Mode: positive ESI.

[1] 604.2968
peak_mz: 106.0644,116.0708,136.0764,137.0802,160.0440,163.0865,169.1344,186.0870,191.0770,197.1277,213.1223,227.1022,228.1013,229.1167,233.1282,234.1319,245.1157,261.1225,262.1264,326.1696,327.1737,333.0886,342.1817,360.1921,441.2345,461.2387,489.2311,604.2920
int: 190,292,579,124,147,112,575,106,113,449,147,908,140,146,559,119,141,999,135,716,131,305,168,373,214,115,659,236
annotation: C7H8N+,C5H10NO2+,C8H10NO+,-,-,C9H11N2O+,C9H17N2O+,C7H12N3O3+,C5H11N4O4+,C8H15N5O+•,C8H15N5O2+•,C10H15N2O4+,-,C8H15N5O3+•,C13H17N2O2+,-,C13H15N3O2+•,-,-,-,-,-,C19H24N3O3+,C19H26N3O4+,C20H33N4O7+,C23H33N4O6+,-,precursor
Likely beta-casochemotide-1, CC(C)C(NC(=O)C1CCCN1C(=O)C(N)Cc1ccc(O)cc1)C(=O)NC(CCC(=O)O)C(=O)N1CCCC1C(=O)O or a close isomer (C29H41N5O9, [M+H]+). Class: Polypeptides. Retention time: 112 s.
Possible structures for C29H41N5O9 [M+H]+ (probability): beta-casochemotide-1, CC(C)C(NC(=O)C1CCCN1C(=O)C(N)Cc1ccc(O)cc1)C(=O)NC(CCC(=O)O)C(=O)N1CCCC1C(=O)O 0.71 | something else 0.29

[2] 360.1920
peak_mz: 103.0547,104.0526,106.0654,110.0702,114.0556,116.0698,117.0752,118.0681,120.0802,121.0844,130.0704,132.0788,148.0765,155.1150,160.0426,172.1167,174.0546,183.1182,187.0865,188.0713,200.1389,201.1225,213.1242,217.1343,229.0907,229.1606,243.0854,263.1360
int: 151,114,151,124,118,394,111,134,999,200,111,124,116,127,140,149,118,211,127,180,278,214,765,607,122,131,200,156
annotation: C8H7+,-,C7H8N+,-,C5H8NO2+,-,-,-,C8H10N+,-,-,-,C9H10NO+,-,-,-,C10H8NO2+,C14H15+,C11H11N2O+,C11H10NO2+,C9H18N3O2+,-,C10H17N2O3+,C13H17N2O+,-,-,-,-
Best ion formula, uncertain: C19H26N3O4+. Retention time: 117 s.
Possible structures for C19H25N3O4 [M+H]+ (probability): Phe-Pro-Pro, NC(Cc1ccccc1)C(=O)N1CCCC1C(=O)N1CCCC1C(=O)O 0.34 | Pro-Phe-Pro, O=C(NC(Cc1ccccc1)C(=O)N1CCCC1C(=O)O)C1CCCN1 0.11 | something else 0.55

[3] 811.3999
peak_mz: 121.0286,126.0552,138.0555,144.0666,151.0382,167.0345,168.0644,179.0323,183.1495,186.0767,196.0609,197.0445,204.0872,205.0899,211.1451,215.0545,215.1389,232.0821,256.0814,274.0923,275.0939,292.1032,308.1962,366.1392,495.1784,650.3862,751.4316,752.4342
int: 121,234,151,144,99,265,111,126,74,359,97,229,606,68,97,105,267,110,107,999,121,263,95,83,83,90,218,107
Fragments with one fitting formula: 144.0666 C6H10NO3+, 138.0555 C7H8NO2+, 126.0552 C6H8NO2+. Retention time: 113 s.

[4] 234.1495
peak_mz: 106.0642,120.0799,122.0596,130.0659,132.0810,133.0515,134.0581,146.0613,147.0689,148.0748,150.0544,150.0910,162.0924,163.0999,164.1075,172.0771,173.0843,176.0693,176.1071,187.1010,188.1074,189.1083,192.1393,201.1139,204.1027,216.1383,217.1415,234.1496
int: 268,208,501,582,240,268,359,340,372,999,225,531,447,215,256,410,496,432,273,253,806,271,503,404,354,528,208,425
annotation: -,-,C7H8NO+,C9H8N+,C9H10N+,C8H7NO+•,-,C9H8NO+ (loss of C5H12O),C9H9NO+•,-,C8H8NO2+ (loss of C6H12),C9H12NO+ (loss of C5H8O),C10H12NO+ (loss of C4H8O),C10H13NO+•,C10H14NO+ (loss of C4H6O),-,C11H11NO+•,-,C11H14NO+ (loss of C3H6O),-,C12H14NO+ (loss of C2H6O),-,C12H18NO+ (loss of C2H2O),-,C12H14NO2+ (loss of C2H6),C14H18NO+ (loss of H2O),-,precursor
The ion is C14H20NO2+. Retention time: 119 s.

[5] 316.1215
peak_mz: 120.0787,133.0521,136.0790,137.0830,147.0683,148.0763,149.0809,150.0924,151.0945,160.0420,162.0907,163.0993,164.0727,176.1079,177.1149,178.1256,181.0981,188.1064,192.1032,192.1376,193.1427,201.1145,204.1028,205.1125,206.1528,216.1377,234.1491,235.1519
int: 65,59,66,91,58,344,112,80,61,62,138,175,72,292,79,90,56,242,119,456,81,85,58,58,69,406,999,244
Fragments with one fitting formula: 150.0924 C9H12NO+. Retention time: 115 s.

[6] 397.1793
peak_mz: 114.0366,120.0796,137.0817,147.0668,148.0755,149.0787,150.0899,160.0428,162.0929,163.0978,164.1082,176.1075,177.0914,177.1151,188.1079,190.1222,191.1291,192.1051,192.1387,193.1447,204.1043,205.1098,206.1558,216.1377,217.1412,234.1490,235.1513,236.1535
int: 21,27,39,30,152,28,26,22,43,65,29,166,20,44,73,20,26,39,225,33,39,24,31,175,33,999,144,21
annotation: -,-,-,-,C9H10NO+,-,-,-,-,C7H15O4+,-,C11H14NO+,-,-,C12H14NO+,-,-,-,C12H18NO+,-,-,-,-,C14H18NO+,-,C14H20NO2+,-,-
Best ion formula, uncertain: C19H29N2O5S+. Retention time: 121 s.

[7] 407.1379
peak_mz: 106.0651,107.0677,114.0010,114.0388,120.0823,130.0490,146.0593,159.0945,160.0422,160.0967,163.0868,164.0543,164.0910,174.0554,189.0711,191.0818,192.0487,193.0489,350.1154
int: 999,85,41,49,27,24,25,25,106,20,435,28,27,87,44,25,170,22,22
annotation: C7H8N+,-,C4H4NOS+,-,-,-,-,-,C6H10NO2S+,-,C9H11N2O+,-,-,C10H8NO2+,C15H9+,-,C10H10NOS+,-,-
[M+H]+ of C18H22N4O5S; a weak lead is CNC(=O)NC(C(=O)NC1C(=O)N2C1SC(C)(C)C2C(=O)O)c1ccccc1 or something close to it. Class: Peptidomimetics. Retention time: 115 s.
Possible structures for C18H22N4O5S [M+H]+ (probability): CC1(C)SC2C(NC(=O)C(NC(=O)CN)c3ccccc3)C(=O)N2C1C(=O)O 0.30 | CNC(=O)NC(C(=O)NC1C(=O)N2C1SC(C)(C)C2C(=O)O)c1ccccc1 0.11 | something else 0.59

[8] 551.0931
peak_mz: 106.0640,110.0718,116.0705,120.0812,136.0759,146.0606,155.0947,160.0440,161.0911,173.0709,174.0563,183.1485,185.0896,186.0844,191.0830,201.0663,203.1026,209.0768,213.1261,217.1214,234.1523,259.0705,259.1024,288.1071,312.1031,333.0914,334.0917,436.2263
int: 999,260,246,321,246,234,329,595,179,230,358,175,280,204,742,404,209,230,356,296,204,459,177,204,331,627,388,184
Fragments with one fitting formula: 120.0812 C8H10N+, 116.0705 C5H10NO2+. Often a marker: 120.0812 (phenylalanine immonium); isomers are possible. Retention time: 114 s.

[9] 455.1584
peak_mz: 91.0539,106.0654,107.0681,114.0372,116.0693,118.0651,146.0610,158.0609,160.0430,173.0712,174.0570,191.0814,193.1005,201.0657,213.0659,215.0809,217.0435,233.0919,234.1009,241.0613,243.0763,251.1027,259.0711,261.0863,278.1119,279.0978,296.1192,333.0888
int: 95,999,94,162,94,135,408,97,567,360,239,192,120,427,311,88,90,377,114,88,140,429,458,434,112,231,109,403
annotation: C7H7+,C7H8N+,-,C5H8NS+,-,C8H8N+,C9H8NO+,C10H8NO+,C6H10NO2S+,C10H9N2O+,-,C10H11N2O2+,C7H17N2O2S+,-,-,-,C11H9N2OS+,C12H13N2O3+,C12H14N2O3+•,-,-,C12H15N2O4+,-,-,-,C13H15N2O5+,C14H20N2O3S+•,-
C19H27N4O7S+; most likely C19H26N4O7S as [M+H]+. No structure assigned. Retention time: 106 s.
Possible structures for C19H26N4O7S [M+H]+ (probability): CC1(C)SC(C(NC(=O)C(N)c2ccccc2)C(=O)NC(CO)C(=O)O)NC1C(=O)O (in silico) 0.15 | something else 0.85

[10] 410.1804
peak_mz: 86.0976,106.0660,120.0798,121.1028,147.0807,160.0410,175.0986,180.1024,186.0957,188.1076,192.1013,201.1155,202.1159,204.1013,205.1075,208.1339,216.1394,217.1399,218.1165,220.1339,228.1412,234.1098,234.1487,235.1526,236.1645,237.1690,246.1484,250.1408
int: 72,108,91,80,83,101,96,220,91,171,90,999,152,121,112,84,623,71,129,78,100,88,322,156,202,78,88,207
annotation: C5H12N+,C7H8N+,-,-,C10H11O+,-,-,C10H14NO2+,-,C12H14NO+,C11H14NO2+,C13H15NO+•,-,C12H14NO2+,C9H17O5+,C12H18NO2+,C14H18NO+,-,-,C13H18NO2+,-,-,C14H20NO2+,-,C14H22NO2+,-,C15H20NO2+,-
Best ion formula, uncertain: C20H28NO8+. This scan alone may not settle the call. Retention time: 121 s.

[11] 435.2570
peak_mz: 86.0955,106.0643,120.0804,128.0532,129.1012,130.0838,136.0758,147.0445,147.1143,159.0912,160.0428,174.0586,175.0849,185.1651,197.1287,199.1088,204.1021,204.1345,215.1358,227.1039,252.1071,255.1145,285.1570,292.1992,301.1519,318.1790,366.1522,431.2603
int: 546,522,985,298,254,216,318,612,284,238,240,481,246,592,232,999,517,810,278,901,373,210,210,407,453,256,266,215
annotation: -,-,C8H10N+,-,-,-,C8H10NO+,C9H7O2+,-,C10H11N2+,-,-,-,C10H21N2O+,C10H17N2O2+,C9H15N2O3+,C12H14NO2+,C8H18N3O3+,-,C10H15N2O4+,-,-,C12H21N4O4+,-,C12H21N4O5+,-,-,-
Best ion formula, uncertain: C22H35N4O5+. This scan alone may not settle the call. Retention time: 117 s.

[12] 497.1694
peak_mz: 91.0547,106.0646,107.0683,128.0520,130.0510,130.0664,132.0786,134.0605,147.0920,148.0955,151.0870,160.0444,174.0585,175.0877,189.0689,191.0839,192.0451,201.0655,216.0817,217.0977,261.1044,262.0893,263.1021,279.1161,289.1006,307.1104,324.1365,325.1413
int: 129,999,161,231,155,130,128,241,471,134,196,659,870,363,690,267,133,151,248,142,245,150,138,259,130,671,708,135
Probably not a sample metabolite as such: calcium adduct ion, CaC17H35N3O9S+. Retention time: 108 s.

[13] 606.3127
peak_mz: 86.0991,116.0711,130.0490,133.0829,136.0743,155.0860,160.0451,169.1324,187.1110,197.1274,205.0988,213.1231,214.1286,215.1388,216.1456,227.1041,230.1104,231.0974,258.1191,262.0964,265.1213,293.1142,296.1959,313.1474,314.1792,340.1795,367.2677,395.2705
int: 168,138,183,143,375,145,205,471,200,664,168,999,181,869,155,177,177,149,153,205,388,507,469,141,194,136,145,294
annotation: -,C5H10NO2+,-,-,-,C12H11+,-,-,C11H13N3+•,C8H15N5O+•,-,C10H17N2O3+,-,C10H19N2O3+,C8H18N5O2+,C10H15N2O4+,-,C9H15N2O5+,-,C13H14N2O4+•,C16H15N3O+•,C14H17N2O5+,C15H26N3O3+,-,-,C20H24N2O3+•,-,C25H35N2O2+
Best ion formula, uncertain: C29H44N5O9+. Retention time: 118 s.

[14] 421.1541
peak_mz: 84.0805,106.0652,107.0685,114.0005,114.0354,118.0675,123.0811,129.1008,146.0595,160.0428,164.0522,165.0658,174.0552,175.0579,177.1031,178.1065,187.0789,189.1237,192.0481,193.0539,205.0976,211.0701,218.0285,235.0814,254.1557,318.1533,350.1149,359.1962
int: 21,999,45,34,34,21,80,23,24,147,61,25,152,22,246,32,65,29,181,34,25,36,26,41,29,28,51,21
annotation: -,C7H8N+,-,-,-,-,C8H11O+,-,-,C6H10NO2S+,C9H10NS+,-,C10H8NO2+,-,C10H13N2O+,-,C9H15O2S+,-,C10H10NOS+,-,-,-,-,-,-,-,-,-
[M+H]+ of C19H24N4O5S; a weak lead is CC(N)C(=O)NC(C(=O)NC1C(=O)N2C1SC(C)(C)C2C(=O)O)c1ccccc1 or something close to it. Class: Peptidomimetics. Retention time: 118 s.
Possible structures for C19H24N4O5S [M+H]+ (probability): CC(N)C(=O)NC(C(=O)NC1C(=O)N2C1SC(C)(C)C2C(=O)O)c1ccccc1 0.63 | something else 0.37

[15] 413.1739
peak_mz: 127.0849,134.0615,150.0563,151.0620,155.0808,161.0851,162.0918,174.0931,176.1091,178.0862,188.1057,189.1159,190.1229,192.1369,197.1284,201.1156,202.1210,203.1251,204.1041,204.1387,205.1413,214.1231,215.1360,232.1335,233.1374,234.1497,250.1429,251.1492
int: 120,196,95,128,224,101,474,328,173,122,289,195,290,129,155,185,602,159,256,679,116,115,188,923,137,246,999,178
annotation: -,-,-,-,C7H11N2O2+,-,C10H12NO+,-,-,C10H12NO2+,-,C12H15NO+•,C12H16NO+,-,C10H17N2O2+,C13H15NO+•,-,-,-,C13H18NO+,-,C14H16NO+,-,C14H18NO2+,-,C14H20NO2+,-,-
Best ion formula, uncertain: C19H29N2O6S+. This scan alone may not settle the call. Retention time: 118 s.

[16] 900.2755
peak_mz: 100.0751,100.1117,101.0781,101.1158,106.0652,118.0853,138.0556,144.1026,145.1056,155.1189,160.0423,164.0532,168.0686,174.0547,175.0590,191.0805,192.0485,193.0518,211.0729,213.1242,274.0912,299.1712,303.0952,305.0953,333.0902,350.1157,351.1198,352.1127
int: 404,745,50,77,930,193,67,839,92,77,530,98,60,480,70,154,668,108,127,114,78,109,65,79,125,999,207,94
Fragments with one fitting formula: 155.1189 C8H15N2O+, 144.1026 C7H14NO2+, 138.0556 C7H8NO2+, 106.0652 C7H8N+, 100.1117 C6H14N+. Retention time: 109 s.

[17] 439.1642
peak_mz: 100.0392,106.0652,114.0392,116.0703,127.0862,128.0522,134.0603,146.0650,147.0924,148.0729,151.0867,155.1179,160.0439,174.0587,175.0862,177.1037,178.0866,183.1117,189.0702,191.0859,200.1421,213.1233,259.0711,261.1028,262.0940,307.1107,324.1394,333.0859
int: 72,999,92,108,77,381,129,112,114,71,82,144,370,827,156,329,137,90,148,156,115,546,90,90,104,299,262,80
annotation: C4H6NO2+,C7H8N+,-,C5H10NO2+,C6H11N2O+,C6H10NS+,C8H8NO+,-,C9H11N2+,-,C8H11N2O+,C8H15N2O+,C6H10NO2S+,C7H12NO2S+,C10H11N2O+,-,C10H12NO2+,-,-,-,-,C10H17N2O3+,-,-,C13H14N2O4+•,C15H19N2O3S+,C15H22N3O3S+,C11H17N4O6S+
C19H27N4O6S+; most likely C19H26N4O6S as [M+H]+. No structure assigned. Class: Carboxylic acids and derivatives. This scan alone may not settle the call. Retention time: 110 s.

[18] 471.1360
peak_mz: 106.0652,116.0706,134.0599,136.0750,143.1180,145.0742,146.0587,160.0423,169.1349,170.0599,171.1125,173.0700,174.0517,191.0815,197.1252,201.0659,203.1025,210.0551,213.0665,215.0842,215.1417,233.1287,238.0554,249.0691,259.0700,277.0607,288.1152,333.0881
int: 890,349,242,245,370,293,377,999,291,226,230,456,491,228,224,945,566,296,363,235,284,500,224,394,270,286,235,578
annotation: C7H8N+,C5H10NO2+,C8H8NO+,-,C7H15N2O+,-,C7H6N4+•,C6H10NO2S+,-,-,C8H15N2O2+,-,C5H8N3O4+,C10H11N2O2+,C5H17N4O4+,-,C8H15N2O4+,-,-,C9H15N2O2S+,C13H17N3+•,C13H17N2O2+,-,C12H13N2O2S+,-,-,C18H14N3O+,C11H17N4O6S+
Best ion formula, uncertain: C19H27N4O6S2+. Retention time: 112 s.
Possible structures for C19H26N4O6S2 [M+H]+ (probability): CC1(C)SC(C(NC(=O)C(N)c2ccccc2)C(=O)NC(CS)C(=O)O)NC1C(=O)O (in silico) 0.17 | something else 0.83

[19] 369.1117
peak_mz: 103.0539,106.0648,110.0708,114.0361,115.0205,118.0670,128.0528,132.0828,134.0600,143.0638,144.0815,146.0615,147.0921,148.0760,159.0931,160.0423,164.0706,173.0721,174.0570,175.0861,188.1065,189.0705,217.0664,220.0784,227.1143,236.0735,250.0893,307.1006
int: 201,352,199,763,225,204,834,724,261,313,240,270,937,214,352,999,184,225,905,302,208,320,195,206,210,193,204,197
annotation: C8H7+,C7H8N+,-,-,C5H7OS+,-,C6H10NS+,-,C8H8NO+,C6H11N2S+,C10H10N+,-,C9H11N2+,C9H10NO+,-,C6H10NO2S+,C9H10NO2+,C10H9N2O+,-,C10H11N2O+,C12H14NO+,-,-,C12H14NOS+,-,C12H14NO2S+,C13H16NO2S+,-
Tentatively CC1(C)SC(C(NC(=O)C(O)c2ccccc2)C(=O)O)NC1C(=O)O (C16H20N2O6S, [M+H]+). Retention time: 115 s.
Possible structures for C16H20N2O6S [M+H]+ (probability): CC1(C)SC(C(NC(=O)C(O)c2ccccc2)C(=O)O)NC1C(=O)O 0.59 | Penicilloic V Acid, CC1(C)SC(C(NC(=O)COc2ccccc2)C(=O)O)NC1C(=O)O 0.03 | something else 0.38

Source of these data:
Organism or sample type: Mus musculus
Acquired on: impact
Material: feces
Genotype: ApoE knockout
Project: ApoE-Knockout Mice Hypoxia Antibiotics
Keywords: Fecal, Mouse, Hypoxia
Repository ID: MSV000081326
